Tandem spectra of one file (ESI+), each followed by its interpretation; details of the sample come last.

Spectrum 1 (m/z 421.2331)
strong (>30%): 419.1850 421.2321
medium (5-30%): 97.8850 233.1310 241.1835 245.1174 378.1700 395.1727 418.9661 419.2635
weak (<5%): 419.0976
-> Tentative composition C18H39NaO7P+. This scan alone may not settle the call. Eluted at 6.2 min.

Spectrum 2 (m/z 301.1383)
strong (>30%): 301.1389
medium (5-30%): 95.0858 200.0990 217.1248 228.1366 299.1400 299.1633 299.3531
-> Tentative composition C16H22NaO4+. This scan alone may not settle the call. Eluted at 6.3 min.

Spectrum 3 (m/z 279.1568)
strong (>30%): 149.0247 [C8H5O3+]
medium (5-30%): 82.0292 163.0800 189.0901 [C12H13O2+] 205.0883 206.0910 219.1085 223.0992 275.1375
weak (<5%): 205.0389 265.2639
-> Tentatively Dibutyl phthalate, CCCCOC(=O)c1ccccc1C(=O)OCCCC or a related isomer (C16H22O4, [M+H]+). Eluted at 6.3 min.
Structure candidates for C16H22O4 [M+H]+, most likely first: Dibutyl phthalate, CCCCOC(=O)c1ccccc1C(=O)OCCCC, p=0.47 | Diisobutyl phthalate, CC(C)COC(=O)c1ccccc1C(=O)OCC(C)C, p=0.03 | other, p=0.50

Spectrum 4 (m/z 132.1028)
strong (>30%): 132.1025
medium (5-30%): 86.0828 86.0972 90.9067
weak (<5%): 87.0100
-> Tentative composition C6H14NO2+. Eluted at 6.5 min.

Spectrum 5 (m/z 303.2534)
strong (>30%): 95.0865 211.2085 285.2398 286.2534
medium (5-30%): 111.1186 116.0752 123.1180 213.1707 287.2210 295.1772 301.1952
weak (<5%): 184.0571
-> Ion formula C17H35O4+; adduct and structure open. Some main peaks are unassigned, so the spectrum may be mixed. Eluted at 6.5 min.

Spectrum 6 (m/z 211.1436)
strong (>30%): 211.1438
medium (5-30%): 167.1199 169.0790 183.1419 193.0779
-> Ion formula C11H19N2O2+; adduct and structure open. This scan alone may not settle the call. Eluted at 6.6 min.

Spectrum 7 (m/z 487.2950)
strong (>30%): 263.0460 319.1090 [C17H20O4P+] 375.1730 [C21H28O4P+] 431.2314 [C25H36O4P+] 487.2966 [C29H44O4P+ precursor]
medium (5-30%): 376.1762 432.2320
weak (<5%): 132.0974 169.0735 217.0545 264.0479 265.0564 319.0379 320.1108 321.1428 337.1360 375.0815 377.1799 393.1873 429.2275 432.1582 433.2439 449.1678 449.2510 458.1944
-> Tentatively CC(C)(C)c1cc2c(c(C(C)(C)C)c1)OP(=O)(O)Oc1c(cc(C(C)(C)C)cc1C(C)(C)C)C2 (C29H43O4P, [M+H]+). Likely class: Organic phosphoric acids and derivatives. Eluted at 6.9 min.
Structure candidates for C29H43O4P [M+H]+, most likely first: CC(C)(C)c1cc2c(c(C(C)(C)C)c1)OP(=O)(O)Oc1c(cc(C(C)(C)C)cc1C(C)(C)C)C2, p=0.56 | COP1(=O)Oc2c(cc(C(C)(C)C)cc2C(C)(C)C)-c2cc(C(C)(C)C)cc(C(C)(C)C)c2O1, p=0.03 | CC(C)(C)c1cc(C(C)(C)C)c2cc1Cc1cc(c(C(C)(C)C)cc1C(C)(C)C)OP(=O)(O)O2, p=0.03 | other, p=0.38

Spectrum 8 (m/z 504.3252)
strong (>30%): 263.0479 319.1054 [C17H20O4P+] 375.1739 [C21H28O4P+] 487.2988 [C29H44O4P+]
medium (5-30%): 117.0699 [C9H9+] 117.0897 117.1051 175.1377 229.1599 [C16H21O+] 233.1602 291.2209 320.1193 376.1632 [C20H27NO4P+] 378.1815 [C20H29NO4P+] 411.0682 413.9524 431.2107 431.2431 432.2448 487.2203 488.2101 488.2946 [C28H43NO4P+] 489.3109 490.2661 504.3297
weak (<5%): 187.1122 377.1798 487.0654
-> Tentative composition C29H47NO4P+. Another ion of the same compound would help confirm this. Eluted at 6.9 min.

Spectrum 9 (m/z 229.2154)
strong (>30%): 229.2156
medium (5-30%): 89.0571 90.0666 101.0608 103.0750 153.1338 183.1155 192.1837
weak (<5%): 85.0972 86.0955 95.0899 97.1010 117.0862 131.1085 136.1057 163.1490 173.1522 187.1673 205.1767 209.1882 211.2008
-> Neutral losses: C3H6 to 187.1673, C4H8 to 173.1522. By mass alone: 97.1010 C7H13+. Eluted at 7.0 min.

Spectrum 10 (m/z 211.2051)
strong (>30%): 79.0535 [C6H7+] 95.0866 [C7H11+] 98.0551 111.1126 123.1163 [C9H15+] 155.1798 [C11H23+] 185.0548
-> Tentative composition C14H27O+. Eluted at 7.0 min.

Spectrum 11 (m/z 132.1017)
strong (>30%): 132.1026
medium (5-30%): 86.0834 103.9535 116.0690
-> Tentative composition C6H14NO2+. Eluted at 7.0 min.

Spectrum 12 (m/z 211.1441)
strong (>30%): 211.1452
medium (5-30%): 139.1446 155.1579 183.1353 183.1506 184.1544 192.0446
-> Ion formula C11H19N2O2+; adduct and structure open. This scan alone may not settle the call. Eluted at 7.0 min.

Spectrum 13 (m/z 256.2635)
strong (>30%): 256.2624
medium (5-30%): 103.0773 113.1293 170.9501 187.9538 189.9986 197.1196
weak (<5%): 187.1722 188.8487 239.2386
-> Tentative composition C16H34NO+. Eluted at 7.1 min.

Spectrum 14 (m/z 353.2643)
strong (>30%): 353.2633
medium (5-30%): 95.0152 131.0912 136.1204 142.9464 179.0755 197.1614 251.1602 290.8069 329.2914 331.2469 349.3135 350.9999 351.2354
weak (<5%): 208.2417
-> Tentative composition C19H38NaO4+. Another ion of the same compound would help confirm this. Eluted at 7.1 min.

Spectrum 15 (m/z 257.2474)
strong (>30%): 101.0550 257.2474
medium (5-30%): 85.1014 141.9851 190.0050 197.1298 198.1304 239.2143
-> Tentative composition C16H33O2+. Eluted at 7.2 min.

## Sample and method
Acquired on: maXis
Study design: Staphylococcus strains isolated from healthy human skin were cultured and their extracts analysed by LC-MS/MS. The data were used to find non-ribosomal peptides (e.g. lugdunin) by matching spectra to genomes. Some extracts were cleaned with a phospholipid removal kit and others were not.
Sample: medium: Tryptic Soy Broth; run type: medium control; material: bacterial culture supernatant extract; setting: healthy human skin isolate; extract: methanol
Project: Staphylococcus healthy skin isolates
